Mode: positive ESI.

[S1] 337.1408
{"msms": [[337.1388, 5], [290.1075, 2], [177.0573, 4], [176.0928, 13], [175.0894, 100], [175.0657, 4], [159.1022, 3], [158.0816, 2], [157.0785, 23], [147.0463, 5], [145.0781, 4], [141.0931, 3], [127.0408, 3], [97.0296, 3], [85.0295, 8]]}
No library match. No formula scored well. Mass differences fit C6H10O5 to 175.0894, C6H12O6 to 157.0785. It comes off at 98 s.

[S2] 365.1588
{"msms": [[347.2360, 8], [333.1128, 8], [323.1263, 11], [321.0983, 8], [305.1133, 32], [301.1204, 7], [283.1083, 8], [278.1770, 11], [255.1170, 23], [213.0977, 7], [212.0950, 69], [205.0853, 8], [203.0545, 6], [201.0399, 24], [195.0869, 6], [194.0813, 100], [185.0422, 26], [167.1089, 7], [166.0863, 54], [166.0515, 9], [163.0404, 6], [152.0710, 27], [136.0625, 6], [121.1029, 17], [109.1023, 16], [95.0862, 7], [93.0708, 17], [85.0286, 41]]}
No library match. No formula scored well. By mass alone: 152.0710 C8H10NO2+, 95.0862 C7H11+, 93.0708 C7H9+, 85.0286 C4H5O2+. It comes off at 135 s.

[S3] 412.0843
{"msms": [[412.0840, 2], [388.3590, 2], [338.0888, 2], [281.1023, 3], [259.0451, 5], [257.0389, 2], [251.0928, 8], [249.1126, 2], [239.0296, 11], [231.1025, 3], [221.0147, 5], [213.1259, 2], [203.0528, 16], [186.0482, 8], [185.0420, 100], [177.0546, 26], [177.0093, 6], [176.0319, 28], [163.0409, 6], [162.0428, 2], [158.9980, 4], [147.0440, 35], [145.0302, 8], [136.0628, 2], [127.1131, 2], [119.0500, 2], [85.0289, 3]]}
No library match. Ranked ion formulas (unconfirmed): C13H22N3O8S2+, score 0.20. It comes off at 104 s.

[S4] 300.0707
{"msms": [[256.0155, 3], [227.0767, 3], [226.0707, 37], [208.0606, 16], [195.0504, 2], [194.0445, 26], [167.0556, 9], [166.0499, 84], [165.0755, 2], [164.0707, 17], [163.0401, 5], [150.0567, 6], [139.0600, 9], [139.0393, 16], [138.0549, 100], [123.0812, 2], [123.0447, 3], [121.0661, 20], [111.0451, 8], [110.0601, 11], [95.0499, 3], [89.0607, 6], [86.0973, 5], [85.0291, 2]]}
Ion C12H14NO8+, likely [M+H]+ of C12H13NO8; structure open. It comes off at 112 s.
Peak assignments: m/z 226.0707 C10H12NO5+ (loss of C2H2O3) | m/z 208.0606 C10H10NO4+ (loss of C2H4O4) | m/z 194.0445 C9H8NO4+ | m/z 166.0499 C8H8NO3+ | m/z 164.0707 C9H10NO2+ | m/z 139.0393 C7H7O3+ | m/z 138.0549 C7H8NO2+ | m/z 110.0601 C6H8NO+

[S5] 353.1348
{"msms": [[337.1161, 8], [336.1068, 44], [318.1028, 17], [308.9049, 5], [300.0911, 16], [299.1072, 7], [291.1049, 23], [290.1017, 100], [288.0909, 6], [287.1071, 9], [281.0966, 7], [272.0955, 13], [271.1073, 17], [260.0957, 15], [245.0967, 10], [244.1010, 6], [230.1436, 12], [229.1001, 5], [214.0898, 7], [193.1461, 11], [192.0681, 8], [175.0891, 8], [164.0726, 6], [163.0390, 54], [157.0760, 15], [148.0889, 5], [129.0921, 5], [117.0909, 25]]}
Tentative composition C16H21N2O7+. This spectrum alone may not be enough to confirm it. It comes off at 98 s.
Peak assignments: m/z 336.1068 C16H18NO7+ (loss of NH3) | m/z 290.1017 C15H16NO5+ (loss of CH5NO2) | m/z 271.1073 C15H15N2O3+ (loss of CH6O4) | m/z 193.1461 C12H19NO+• | m/z 163.0390 C9H7O3+ | m/z 157.0760 C10H9N2+ | m/z 117.0909 C6H13O2+

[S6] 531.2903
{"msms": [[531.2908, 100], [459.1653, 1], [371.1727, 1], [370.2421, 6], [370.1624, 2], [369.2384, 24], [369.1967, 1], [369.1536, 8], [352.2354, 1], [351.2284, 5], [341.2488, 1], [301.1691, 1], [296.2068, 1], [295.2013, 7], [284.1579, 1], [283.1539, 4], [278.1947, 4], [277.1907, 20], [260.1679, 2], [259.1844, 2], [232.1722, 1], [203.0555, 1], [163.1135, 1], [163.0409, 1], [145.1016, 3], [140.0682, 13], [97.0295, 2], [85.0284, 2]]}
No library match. No formula scored well. Mass differences fit C6H10O5 to 369.2384, C6H12O6 to 351.2284. By mass alone: 145.1016 C11H13+, 85.0284 C4H5O2+. It comes off at 130 s.

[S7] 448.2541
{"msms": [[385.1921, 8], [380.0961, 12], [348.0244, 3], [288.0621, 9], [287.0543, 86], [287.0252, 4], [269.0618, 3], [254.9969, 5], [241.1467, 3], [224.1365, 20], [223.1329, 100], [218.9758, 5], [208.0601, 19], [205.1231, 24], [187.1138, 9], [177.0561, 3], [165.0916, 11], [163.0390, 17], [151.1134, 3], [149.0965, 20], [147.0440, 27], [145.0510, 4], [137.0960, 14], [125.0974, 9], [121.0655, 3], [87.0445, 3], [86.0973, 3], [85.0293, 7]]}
Tentative composition C21H38NO9+. It comes off at 116 s.
Peak assignments: m/z 223.1329 C13H19O3+ | m/z 208.0601 C10H10NO4+ | m/z 205.1231 C13H17O2+ | m/z 165.0916 C10H13O2+ | m/z 163.0390 C9H7O3+ | m/z 149.0965 C10H13O+ | m/z 147.0440 C9H7O2+ | m/z 137.0960 C9H13O+ | m/z 85.0293 C4H5O2+

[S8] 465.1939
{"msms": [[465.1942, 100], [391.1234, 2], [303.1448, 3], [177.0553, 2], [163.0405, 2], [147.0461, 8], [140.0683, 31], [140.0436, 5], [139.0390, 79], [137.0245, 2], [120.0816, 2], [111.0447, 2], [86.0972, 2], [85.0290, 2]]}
Ion C18H34NaO12+, likely [M+Na]+ of C18H34O12; structure open. Likely class: Organooxygen compounds. This ion alone may not settle the call. It comes off at 109 s.
Peak assignments: m/z 465.1942 precursor | m/z 139.0390 C7H7O3+

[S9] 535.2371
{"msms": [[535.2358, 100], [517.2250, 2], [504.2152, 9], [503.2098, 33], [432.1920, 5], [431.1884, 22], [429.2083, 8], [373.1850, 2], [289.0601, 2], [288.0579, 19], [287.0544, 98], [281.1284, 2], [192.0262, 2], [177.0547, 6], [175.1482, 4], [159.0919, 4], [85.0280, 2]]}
Tentative composition C22H40NaO13+. This ion alone may not settle the call. It comes off at 132 s.
Peak assignments: m/z 535.2358 precursor | m/z 503.2098 C21H36NaO12+ (loss of CH4O) | m/z 431.1884 C18H32NaO10+ | m/z 429.2083 C19H34NaO9+ | m/z 287.0544 C15H11O6+ | m/z 177.0547 C10H9O3+ | m/z 175.1482 C13H19+

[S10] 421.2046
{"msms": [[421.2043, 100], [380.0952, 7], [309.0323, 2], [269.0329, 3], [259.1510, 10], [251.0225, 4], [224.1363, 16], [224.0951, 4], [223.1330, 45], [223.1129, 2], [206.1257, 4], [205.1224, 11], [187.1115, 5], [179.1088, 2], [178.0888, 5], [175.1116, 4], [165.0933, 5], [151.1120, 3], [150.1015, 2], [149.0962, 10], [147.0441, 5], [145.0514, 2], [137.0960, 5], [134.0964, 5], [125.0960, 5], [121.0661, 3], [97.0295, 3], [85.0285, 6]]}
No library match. No formula scored well. Mass differences fit C6H10O5 to 259.1510. By mass alone: 151.1120 C10H15O+, 134.0964 C9H12N+, 85.0285 C4H5O2+. It comes off at 115 s.

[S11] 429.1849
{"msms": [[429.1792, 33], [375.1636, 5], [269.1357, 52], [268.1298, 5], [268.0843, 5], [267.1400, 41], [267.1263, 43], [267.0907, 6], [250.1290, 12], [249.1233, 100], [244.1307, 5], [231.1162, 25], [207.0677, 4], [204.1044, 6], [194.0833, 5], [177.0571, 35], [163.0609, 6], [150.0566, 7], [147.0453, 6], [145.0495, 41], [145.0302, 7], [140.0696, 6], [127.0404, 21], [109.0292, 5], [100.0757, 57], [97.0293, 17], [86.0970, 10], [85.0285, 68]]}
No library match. No formula scored well. Mass differences fit C6H12O6 to 249.1233. By mass alone: 109.0292 C6H5O2+, 97.0293 C5H5O2+, 86.0970 C5H12N+, 85.0285 C4H5O2+. It comes off at 108 s.

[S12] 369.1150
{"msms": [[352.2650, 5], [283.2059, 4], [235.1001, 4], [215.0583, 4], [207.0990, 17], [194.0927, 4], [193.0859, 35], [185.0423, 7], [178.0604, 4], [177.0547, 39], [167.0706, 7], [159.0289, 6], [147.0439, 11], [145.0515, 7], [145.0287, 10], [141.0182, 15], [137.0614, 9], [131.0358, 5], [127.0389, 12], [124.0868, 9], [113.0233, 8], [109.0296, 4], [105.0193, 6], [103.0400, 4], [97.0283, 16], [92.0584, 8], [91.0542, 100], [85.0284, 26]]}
Ion C17H21O9+, likely [M+H]+ of C17H20O9; structure open. It comes off at 134 s.
Peak assignments: m/z 193.0859 C11H13O3+ | m/z 177.0547 C10H9O3+ | m/z 167.0706 C9H11O3+ | m/z 159.0289 C6H7O5+ | m/z 147.0439 C9H7O2+ | m/z 145.0287 C9H5O2+ | m/z 141.0182 C6H5O4+ | m/z 127.0389 C6H7O3+ | m/z 113.0233 C5H5O3+ | m/z 97.0283 C5H5O2+ | m/z 91.0542 C7H7+ | m/z 85.0284 C4H5O2+

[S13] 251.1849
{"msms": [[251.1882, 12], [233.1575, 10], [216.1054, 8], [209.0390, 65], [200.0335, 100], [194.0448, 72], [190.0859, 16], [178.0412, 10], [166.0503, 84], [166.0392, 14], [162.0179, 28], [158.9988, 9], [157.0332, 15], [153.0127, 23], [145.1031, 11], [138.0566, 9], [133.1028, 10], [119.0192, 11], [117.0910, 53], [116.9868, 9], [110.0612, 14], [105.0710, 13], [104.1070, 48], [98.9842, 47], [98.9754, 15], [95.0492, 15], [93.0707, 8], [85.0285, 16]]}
Tentative composition C12H27O5+. This scan alone may not settle the call. Some main peaks are unassigned, so the spectrum may be mixed. It comes off at 130 s.

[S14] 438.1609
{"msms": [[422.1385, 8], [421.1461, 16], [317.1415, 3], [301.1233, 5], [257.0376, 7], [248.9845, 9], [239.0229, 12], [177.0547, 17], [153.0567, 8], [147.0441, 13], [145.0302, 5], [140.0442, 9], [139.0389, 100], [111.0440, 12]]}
Ion C17H28NO12+, likely [M+NH4]+ of C17H24O12; structure open. It comes off at 115 s.
Peak assignments: m/z 177.0547 C10H9O3+ | m/z 147.0441 C9H7O2+ | m/z 139.0389 C7H7O3+ | m/z 111.0440 C6H7O2+

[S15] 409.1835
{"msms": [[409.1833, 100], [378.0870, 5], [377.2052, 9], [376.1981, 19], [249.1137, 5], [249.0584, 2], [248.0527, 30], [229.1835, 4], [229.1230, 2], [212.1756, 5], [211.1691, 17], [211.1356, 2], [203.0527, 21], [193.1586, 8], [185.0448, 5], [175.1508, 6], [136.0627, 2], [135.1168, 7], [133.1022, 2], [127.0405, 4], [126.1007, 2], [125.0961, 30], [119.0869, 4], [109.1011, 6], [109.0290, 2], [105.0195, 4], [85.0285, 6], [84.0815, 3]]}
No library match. No formula scored well. By mass alone: 135.1168 C10H15+, 109.1011 C8H13+, 109.0290 C6H5O2+, 85.0285 C4H5O2+, 84.0815 C5H10N+. It comes off at 131 s.

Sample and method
Species: Zea mays with Bacillus subtilis
Mass spectrometer: Q-Exactive
Preparation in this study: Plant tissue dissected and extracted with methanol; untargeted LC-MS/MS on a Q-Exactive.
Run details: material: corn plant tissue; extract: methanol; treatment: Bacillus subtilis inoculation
Study: Corn-Bacillus Interaction V
Tags: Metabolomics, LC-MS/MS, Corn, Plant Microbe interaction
